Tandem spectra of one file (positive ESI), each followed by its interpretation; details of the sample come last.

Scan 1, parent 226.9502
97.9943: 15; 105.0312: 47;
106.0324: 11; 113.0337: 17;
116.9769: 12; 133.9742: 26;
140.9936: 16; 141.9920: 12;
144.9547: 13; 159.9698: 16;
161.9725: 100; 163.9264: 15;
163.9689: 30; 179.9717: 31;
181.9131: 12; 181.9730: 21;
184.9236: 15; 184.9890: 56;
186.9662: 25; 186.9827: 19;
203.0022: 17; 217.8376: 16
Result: Reads as inorganic or metal-containing ion. A better scan would help confirm this. Confidence 0.77. It comes off at 10.0 min.

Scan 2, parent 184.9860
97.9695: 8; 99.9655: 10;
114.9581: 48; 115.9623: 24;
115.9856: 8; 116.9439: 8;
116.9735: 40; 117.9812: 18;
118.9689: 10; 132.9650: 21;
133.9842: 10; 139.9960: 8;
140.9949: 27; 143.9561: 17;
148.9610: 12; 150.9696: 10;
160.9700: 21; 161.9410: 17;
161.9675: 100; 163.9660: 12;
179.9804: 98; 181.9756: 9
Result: Reads as inorganic or metal-containing ion. Confidence 0.80. It comes off at 10.0 min.

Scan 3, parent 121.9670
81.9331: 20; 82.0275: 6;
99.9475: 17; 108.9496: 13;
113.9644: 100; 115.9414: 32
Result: Reads as inorganic or metal-containing ion. A better scan would help confirm this. Confidence 0.76. It comes off at 10.0 min.

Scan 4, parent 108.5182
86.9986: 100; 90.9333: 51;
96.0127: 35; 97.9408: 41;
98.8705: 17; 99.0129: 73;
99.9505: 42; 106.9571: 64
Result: Reads as inorganic or metal-containing ion. A better scan would help confirm this. Confidence 0.77. It comes off at 10.0 min.

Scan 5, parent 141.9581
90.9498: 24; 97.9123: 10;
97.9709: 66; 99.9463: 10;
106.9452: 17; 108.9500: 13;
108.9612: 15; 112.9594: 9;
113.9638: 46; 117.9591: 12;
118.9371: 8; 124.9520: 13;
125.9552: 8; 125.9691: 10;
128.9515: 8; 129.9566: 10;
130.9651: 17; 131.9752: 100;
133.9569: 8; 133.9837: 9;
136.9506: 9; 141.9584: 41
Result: Reads as inorganic or metal-containing ion. A better scan would help confirm this. Confidence 0.78. It comes off at 10.0 min.

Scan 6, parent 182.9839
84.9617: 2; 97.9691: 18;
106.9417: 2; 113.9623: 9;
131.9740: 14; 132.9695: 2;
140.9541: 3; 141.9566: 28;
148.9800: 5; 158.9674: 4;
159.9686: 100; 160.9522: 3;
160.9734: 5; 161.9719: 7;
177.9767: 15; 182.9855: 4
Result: Reads as inorganic or metal-containing ion. Confidence 0.80. It comes off at 10.0 min.

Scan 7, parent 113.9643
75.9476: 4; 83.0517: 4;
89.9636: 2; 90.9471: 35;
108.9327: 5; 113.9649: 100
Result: Likely iron adduct ion: FeC2H4NO+. A better scan would help confirm this. Confidence 0.95. It comes off at 10.0 min.

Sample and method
Instrument: maXis
Run type: blank
Method: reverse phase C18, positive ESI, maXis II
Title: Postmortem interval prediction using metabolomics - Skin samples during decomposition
